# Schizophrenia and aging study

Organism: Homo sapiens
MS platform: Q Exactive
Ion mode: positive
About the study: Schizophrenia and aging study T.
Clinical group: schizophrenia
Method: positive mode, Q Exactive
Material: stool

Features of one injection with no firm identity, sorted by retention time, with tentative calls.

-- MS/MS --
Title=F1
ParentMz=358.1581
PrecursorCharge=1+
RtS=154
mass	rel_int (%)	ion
253.079	100	C15H13N2S+
358.158	23	C19H24N3O2S+ precursor
254.082	18
221.107	13	C15H13N2+
132.102	5	C6H14NO2+
Interpretation: C19H24N3O2S+; most likely C19H23N3O2S as [M+H]+. No structure assigned. (p = 0.80).
Ranked candidates for C19H23N3O2S [M+H]+: OCCN(CCO)CCN=C1Nc2ccccc2Sc2ccccc21 (in silico): 0.17; OCCOCCNCCN=C1Nc2ccccc2Sc2ccccc21 (in silico): 0.05; not listed: 0.78

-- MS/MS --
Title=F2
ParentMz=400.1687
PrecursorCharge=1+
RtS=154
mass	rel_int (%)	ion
269.074	100	C15H13N2OS+
400.168	26	C21H26N3O3S+ precursor
270.077	17
237.102	16	C15H13N2O+
295.090	15	C17H15N2OS+
158.117	10	C8H16NO2+
226.032	5	C13H8NOS+
Interpretation: Tentatively 7-Hydroxy Quetiapine, OCCOCCN1CCN(C2=Nc3ccc(O)cc3Sc3ccccc32)CC1 (C21H25N3O3S, [M+H]+). Likely class: Benzothiazepines. (p = 0.67).
Ranked candidates for C21H25N3O3S [M+H]+: 7-Hydroxy Quetiapine, OCCOCCN1CCN(C2=Nc3ccc(O)cc3Sc3ccccc32)CC1: 0.67; Quetiapine Sulfoxide, [O-][S+]1c2ccccc2N=C(N2CCN(CCOCCO)CC2)c2ccccc21: 0.06; OCCOCCN1CCN(C2=Nc3cc(O)ccc3Sc3ccccc32)CC1: 0.04; not listed: 0.23

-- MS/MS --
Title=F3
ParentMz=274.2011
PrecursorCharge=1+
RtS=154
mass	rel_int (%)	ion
274.201	100	C14H28NO4+ precursor
141.055	84	C7H9O3+
241.143	77
99.044	67	C5H7O2+
223.133	62
111.080	46	C7H11O+
101.060	46	C5H9O2+
239.128	44
181.086	42
213.148	41	C12H21O3+
95.049	38	C6H7O+
125.096	33	C8H13O+
95.085	30	C7H11+
97.065	28	C6H9O+
Interpretation: C14H28NO4+; most likely C14H28NO4 as [M]+. No structure assigned. A better scan would help confirm this. (p = 0.79).
Ranked candidates for C14H28NO4 [M]+: 2-(8-carboxyoctanoyloxy)ethyl-trimethylazanium, C[N+](C)(C)CCOC(=O)CCCCCCCC(=O)O (in silico): 0.10; not listed: 0.90

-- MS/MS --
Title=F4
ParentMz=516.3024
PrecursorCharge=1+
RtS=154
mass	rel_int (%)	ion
89.060	100	C4H9O2+
133.086	54	C6H13O3+
87.044	49	C4H7O2+
99.044	45	C5H7O2+
155.070	26	C8H11O3+
111.044	25	C6H7O2+
69.034	20	C4H5O+
83.049	15	C5H7O+
86.096	15
125.060	14	C7H9O2+
173.081	9	C8H13O4+
70.065	8
131.070	8	C6H11O3+
177.112	7	C8H17O4+
Interpretation: Best ion formula, uncertain: C22H46NO12+. (p = 0.69).
Ranked candidates for C22H42O12 [M+NH4]+: OCCOCCOCCOCCOC1COC2C(OCCOCCOCCOCCO)COC12: 0.28; O=C(CCCCC(=O)OCCOCCOCCOCCO)OCCOCCOCCOCCO: 0.06; OCCOCCOCCOCCOCCOC1COC2C(OCCOCCOCCO)COC12 (in silico): 0.03; not listed: 0.63

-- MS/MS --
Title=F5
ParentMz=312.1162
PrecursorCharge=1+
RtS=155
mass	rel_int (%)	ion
312.116	100	C17H18N3OS+ precursor
269.074	26	C15H13N2OS+
226.032	23	C13H8NOS+
70.065	8	C4H8N+
243.059	7	C13H11N2OS+
270.078	4
295.090	3	C17H15N2OS+
86.096	3	C5H12N+
237.102	3	C15H13N2O+
236.094	3	C15H12N2O+•
227.036	3
209.117	2
253.079	1	C15H13N2S+
109.065	1	C7H9O+
Interpretation: [M+H]+ of C17H17N3OS; a weak lead is 6-piperazin-1-ylbenzo[b][1,4]benzothiazepin-2-ol, Oc1ccc2c(c1)Sc1ccccc1C(N1CCNCC1)=N2 or something close to it. Likely class: Benzothiazepines. (p = 0.52).
Ranked candidates for C17H17N3OS [M+H]+: 6-piperazin-1-ylbenzo[b][1,4]benzothiazepin-2-ol, Oc1ccc2c(c1)Sc1ccccc1C(N1CCNCC1)=N2: 0.37; 6-piperazin-1-ylbenzo[b][1,4]benzothiazepin-9-ol, Oc1ccc2c(c1)Sc1ccccc1N=C2N1CCNCC1: 0.05; not listed: 0.58

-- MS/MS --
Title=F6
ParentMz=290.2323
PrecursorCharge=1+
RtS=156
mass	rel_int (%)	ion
209.154	100	C13H21O2+
237.112	95
255.122	57
123.080	51	C8H11O+
195.102	49
125.096	43	C8H13O+
151.112	31	C10H15O+
191.143	30	C13H19O+
227.164	28	C13H23O3+
111.080	27	C7H11O+
127.076	26	C7H11O2+
127.112	25	C8H15O+
169.086	24
210.157	24
Interpretation: Best ion formula, uncertain: C15H32NO4+. (p = 0.61)

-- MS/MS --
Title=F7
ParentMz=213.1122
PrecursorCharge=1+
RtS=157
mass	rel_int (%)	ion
135.117	100	C10H15+
126.091	46
167.070	35	C9H11O3+
133.101	24	C10H13+
93.070	24	C7H9+
195.102	24	C11H15O3+
137.096	23	C9H13O+
99.044	22	C5H7O2+
83.086	22	C6H11+
177.127	22
107.049	19	C7H7O+
107.086	19	C8H11+
95.085	18	C7H11+
88.076	17
Interpretation: C11H17O4+; most likely C11H16O4 as [M+H]+. No structure assigned. (p = 0.87).
Ranked candidates for C11H16O4 [M+H]+: 4-(3-hydroxypropyl)-2,6-dimethoxyphenol, COc1cc(CCCO)cc(OC)c1O: 0.15; not listed: 0.85

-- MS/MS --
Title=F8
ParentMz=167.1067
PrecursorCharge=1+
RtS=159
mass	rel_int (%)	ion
84.960	100
149.096	46	C10H13O+
107.086	45	C8H11+
167.107	27	C10H15O2+ precursor
109.065	19	C7H9O+
102.970	15
121.101	13	C9H13+
81.070	9	C6H9+
120.081	8
151.112	8
93.070	7	C7H9+
150.099	7
131.086	5	C10H11+
79.054	5	C6H7+
Interpretation: Ion formula C10H15O2+; adduct and structure open. (p = 1.00)

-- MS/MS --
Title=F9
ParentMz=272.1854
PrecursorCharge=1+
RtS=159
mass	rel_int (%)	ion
126.091	100	C7H12NO+
209.081	79
237.076	38
219.065	34
83.086	31	C6H11+
191.070	27
125.096	27	C8H13O+
219.101	25
55.055	21	C4H7+
111.080	20	C7H11O+
127.075	19	C7H11O2+
159.080	18	C11H11O+
177.055	15
237.112	14
Interpretation: Ion formula C14H26NO4+; adduct and structure open. Likely class: Fatty Acyls. A better scan would help confirm this. (p = 0.98)

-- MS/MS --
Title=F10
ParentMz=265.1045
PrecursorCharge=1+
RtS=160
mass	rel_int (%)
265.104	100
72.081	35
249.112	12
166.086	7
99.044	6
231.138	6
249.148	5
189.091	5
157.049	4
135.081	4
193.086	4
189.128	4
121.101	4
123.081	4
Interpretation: Ion formula C12H18NaO5+; adduct and structure open. Another ion of the same compound would help confirm this.

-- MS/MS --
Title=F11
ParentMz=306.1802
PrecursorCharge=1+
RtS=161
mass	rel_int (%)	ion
306.181	100	C16H24N3O3+ precursor
289.155	30	C16H21N2O3+
177.048	19
167.082	19	C8H11N2O2+
246.106	15
149.071	13	C8H9N2O+
138.092	13	C8H12NO+
180.102	10	C10H14NO2+
164.071	9	C9H10NO2+
70.065	7	C4H8N+
232.121	6	C13H16N2O2+•
203.064	6
217.067	5
225.148	5	C13H21O3+
Interpretation: Best ion formula, uncertain: C16H24N3O3+. A better scan would help confirm this. (p = 0.82)

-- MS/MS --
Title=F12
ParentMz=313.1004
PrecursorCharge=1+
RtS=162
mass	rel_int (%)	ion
120.081	100	C8H10N+
313.100	68	C17H17N2O2S+ precursor
210.037	13	C13H8NS+
121.084	8
166.086	7	C9H12NO2+
Interpretation: Best ion formula, uncertain: C17H17N2O2S+. (p = 0.57)

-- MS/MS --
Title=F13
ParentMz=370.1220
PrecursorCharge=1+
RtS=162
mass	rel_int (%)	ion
370.122	100	C19H20N3O3S+ precursor
269.074	57	C15H13N2OS+
236.094	32	C15H12N2O+•
84.081	20	C5H10N+
226.032	18	C13H8NOS+
128.071	12	C6H10NO2+
182.081	12	C9H12NO3+
237.102	11	C15H13N2O+
126.091	10	C7H12NO+
270.077	10
164.070	9	C9H10NO2+
295.090	8	C17H15N2OS+
198.037	5	C12H8NS+
130.086	4	C6H12NO2+
Interpretation: C19H20N3O3S+; most likely C19H19N3O3S as [M+H]+. No structure assigned. Likely class: Benzothiazepines. A better scan would help confirm this. (p = 0.79).
Ranked candidates for C19H19N3O3S [M+H]+: O=C(O)CN1CCN(C2=Nc3ccc(O)cc3Sc3ccccc32)CC1 (in silico): 0.14; not listed: 0.86

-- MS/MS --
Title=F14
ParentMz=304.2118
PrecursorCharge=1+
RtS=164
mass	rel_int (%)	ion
180.102	100
164.070	79	C9H10NO2+
251.128	37
125.096	34	C8H13O+
287.138	29
269.138	29
99.044	27	C5H7O2+
136.076	27	C8H10NO+
125.060	21	C7H9O2+
182.081	20
223.133	19	C13H19O3+
245.128	18
258.132	17
107.049	17	C7H7O+
Interpretation: Ion formula C15H30NO5+; adduct and structure open. A better scan would help confirm this. (p = 0.97)

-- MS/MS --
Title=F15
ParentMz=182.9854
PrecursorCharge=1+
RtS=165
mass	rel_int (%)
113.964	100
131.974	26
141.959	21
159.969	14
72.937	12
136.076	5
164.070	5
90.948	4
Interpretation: Reads as inorganic or metal-containing ion. (p = 0.80)

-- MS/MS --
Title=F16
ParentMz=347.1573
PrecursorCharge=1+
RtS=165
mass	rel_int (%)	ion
347.157	100	C16H24N2NaO5+ precursor
209.117	59	C12H17O3+
295.190	29
204.063	25	C9H11NNaO3+
89.060	19	C4H9O2+
99.044	16	C5H7O2+
125.096	15	C8H13O+
125.060	14	C7H9O2+
265.143	14	C15H21O4+
86.096	14	C5H12N+
127.112	13	C8H15O+
155.107	12	C9H15O2+
183.102	12	C10H15O3+
313.201	12
Interpretation: Best ion formula, uncertain: C16H24N2NaO5+. A better scan would help confirm this. (p = 0.73)

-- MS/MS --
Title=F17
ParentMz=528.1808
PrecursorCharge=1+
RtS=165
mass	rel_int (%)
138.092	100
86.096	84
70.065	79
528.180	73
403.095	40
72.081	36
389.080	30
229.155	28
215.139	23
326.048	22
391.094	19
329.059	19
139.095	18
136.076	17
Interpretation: By mass alone: 138.092 C8H12NO+, 136.076 C8H10NO+, 86.096 C5H12N+, 72.081 C4H10N+, 70.065 C4H8N+. Often a marker: 136.076 (tyrosine immonium), 86.096 (leucine or isoleucine immonium), 70.065 (proline immonium); isomers are possible. Ranked ion formulas (unconfirmed): C26H30N3O7S+ 0.14.

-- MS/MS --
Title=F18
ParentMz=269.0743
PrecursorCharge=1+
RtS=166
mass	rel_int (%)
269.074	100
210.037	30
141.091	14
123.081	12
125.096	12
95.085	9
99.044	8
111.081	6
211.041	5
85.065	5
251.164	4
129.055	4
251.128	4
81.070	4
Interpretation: Best ion formula, uncertain: C15H13N2OS+. Possibly formed in the source.

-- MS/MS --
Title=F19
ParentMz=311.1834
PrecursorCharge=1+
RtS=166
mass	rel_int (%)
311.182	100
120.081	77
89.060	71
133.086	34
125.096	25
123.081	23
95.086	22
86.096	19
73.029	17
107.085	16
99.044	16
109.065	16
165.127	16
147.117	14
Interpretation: By mass alone: 165.127 C11H17O+, 147.117 C11H15+, 133.086 C6H13O3+, 125.096 C8H13O+, 123.081 C8H11O+, 120.081 C8H10N+, 109.065 C7H9O+, 107.085 C8H11+, 99.044 C5H7O2+, 95.086 C7H11+, 89.060 C4H9O2+, 86.096 C5H12N+, 73.029 C3H5O2+. Often a marker: 133.086 (polyethylene glycol unit), 120.081 (phenylalanine immonium), 89.060 (polyethylene glycol unit); isomers are possible.

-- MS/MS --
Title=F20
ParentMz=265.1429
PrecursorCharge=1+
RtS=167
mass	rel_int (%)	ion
249.112	100	C14H17O4+
99.044	23	C5H7O2+
265.142	23	C15H21O4+ precursor
159.080	17	C11H11O+
187.075	15	C12H11O2+
182.050	12
131.086	12	C10H11+
189.091	9	C12H13O2+
161.096	8	C11H13O+
59.050	7	C3H7O+
93.070	7	C7H9+
221.116	6
111.044	6	C6H7O2+
193.086	6	C11H13O3+
Interpretation: Best ion formula, uncertain: C15H21O4+. A better scan would help confirm this. (p = 0.83)

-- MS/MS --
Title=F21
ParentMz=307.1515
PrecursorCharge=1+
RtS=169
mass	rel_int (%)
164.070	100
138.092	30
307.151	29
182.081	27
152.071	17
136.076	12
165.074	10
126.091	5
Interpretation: Ion formula C15H24NaO5+; adduct and structure open. Another ion of the same compound would help confirm this. Some main peaks are unassigned, so the spectrum may be mixed.

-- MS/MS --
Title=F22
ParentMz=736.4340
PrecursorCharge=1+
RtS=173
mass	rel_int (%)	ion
89.060	100	C4H9O2+
133.086	55	C6H13O3+
87.044	33	C4H7O2+
99.044	26	C5H7O2+
155.070	17	C8H11O3+
69.034	15	C4H5O+
111.044	14	C6H7O2+
83.049	9	C5H7O+
125.060	8	C7H9O2+
177.112	8	C8H17O4+
137.060	6	C8H9O2+
95.049	5	C6H7O+
73.029	5	C3H5O2+
131.070	5	C6H11O3+
Interpretation: C32H66NO17+; most likely C32H62O17 as [M+NH4]+. No structure assigned. (p = 0.87).
Ranked candidates for C32H62O17 [M+NH4]+: OCCOCCOCCOCCOCCOCCOCCOC1COC2C(OCCOCCOCCOCCOCCOCCO)COC12 (in silico): 0.12; not listed: 0.88

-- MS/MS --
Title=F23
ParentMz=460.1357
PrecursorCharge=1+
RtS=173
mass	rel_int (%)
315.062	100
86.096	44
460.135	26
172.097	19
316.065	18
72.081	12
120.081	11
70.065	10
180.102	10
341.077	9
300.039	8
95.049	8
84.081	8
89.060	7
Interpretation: Ranked ion formulas (unconfirmed): C22H26N3O4S2+ 0.76. If right, neutral C22H25N3O4S2, [M+H]+. Under C22H26N3O4S2+: fragment formulas: 315.062 C16H15N2OS2+, 180.102 C10H14NO2+, 172.097 C8H14NO3+, 120.081 C8H10N+, 95.049 C6H7O+, 86.096 C5H12N+, 84.081 C5H10N+, 72.081 C4H10N+, 70.065 C4H8N+.

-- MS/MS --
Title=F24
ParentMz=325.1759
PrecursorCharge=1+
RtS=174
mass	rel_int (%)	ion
164.070	100	C9H10NO2+
182.081	59	C9H12NO3+
165.074	11
136.076	10	C8H10NO+
183.085	6
126.091	5	C7H12NO+
Interpretation: Best ion formula, uncertain: C16H25N2O5+. Another ion of the same compound would help confirm this. (p = 0.78)

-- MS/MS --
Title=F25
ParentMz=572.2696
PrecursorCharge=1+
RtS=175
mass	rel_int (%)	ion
167.070	100	C9H11O3+
193.086	24	C11H13O3+
163.075	20	C10H11O2+
405.191	13	C22H29O7+
168.074	9
181.086	9	C10H13O3+
355.154	8
161.060	6	C10H9O2+
233.117	5	C14H17O3+
151.076	5	C9H11O2+
86.096	4
177.091	4	C11H13O2+
Interpretation: [M+NH4]+ of C27H38O12; a weak lead is Ssioriside, COc1cc(CC(CO)C(COC2OCC(O)C(O)C2O)Cc2cc(OC)c(O)c(OC)c2)cc(OC)c1O or something close to it. Likely class: Lignan glycosides. (p = 0.69).
Ranked candidates for C27H38O12 [M+NH4]+: Ssioriside, COc1cc(CC(CO)C(COC2OCC(O)C(O)C2O)Cc2cc(OC)c(O)c(OC)c2)cc(OC)c1O: 0.69; not listed: 0.31

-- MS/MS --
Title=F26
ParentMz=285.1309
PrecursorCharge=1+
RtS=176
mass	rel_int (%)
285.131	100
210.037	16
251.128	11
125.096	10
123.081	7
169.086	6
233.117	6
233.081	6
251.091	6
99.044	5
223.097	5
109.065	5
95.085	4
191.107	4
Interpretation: By mass alone: 125.096 C8H13O+, 123.081 C8H11O+, 109.065 C7H9O+, 99.044 C5H7O2+, 95.085 C7H11+.

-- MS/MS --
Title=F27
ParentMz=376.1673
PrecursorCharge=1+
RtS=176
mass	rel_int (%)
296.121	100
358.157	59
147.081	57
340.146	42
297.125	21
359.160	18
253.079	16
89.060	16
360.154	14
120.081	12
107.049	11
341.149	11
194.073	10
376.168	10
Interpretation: Neutral losses: H2O to 358.157, 2 H2O to 340.146. By mass alone: 120.081 C8H10N+, 107.049 C7H7O+, 89.060 C4H9O2+. Often a marker: 89.060 (polyethylene glycol unit); isomers are possible. Ranked ion formulas (unconfirmed): C19H23FN3O4+ 0.34.

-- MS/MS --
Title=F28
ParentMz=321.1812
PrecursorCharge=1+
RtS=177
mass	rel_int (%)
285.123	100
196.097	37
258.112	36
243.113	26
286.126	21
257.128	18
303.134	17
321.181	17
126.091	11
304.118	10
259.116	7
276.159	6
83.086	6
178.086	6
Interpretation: Best ion formula, uncertain: C17H25N2O4+. A better scan would help confirm this.

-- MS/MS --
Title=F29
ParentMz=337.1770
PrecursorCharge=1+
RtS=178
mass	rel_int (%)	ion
166.086	100	C9H12NO2+
148.076	61	C9H10NO+
180.102	32	C10H14NO2+
194.081	32	C10H12NO3+
126.091	24	C7H12NO+
273.159	23	C16H21N2O2+
231.149	20	C14H19N2O+
136.076	19	C8H10NO+
94.065	17	C6H8N+
138.091	15	C8H12NO+
152.070	14	C8H10NO2+
164.070	14	C9H10NO2+
291.170	13	C16H23N2O3+
182.081	12	C9H12NO3+
Interpretation: C17H25N2O5+; most likely C17H24N2O5 as [M+H]+. No structure assigned. (p = 0.83)
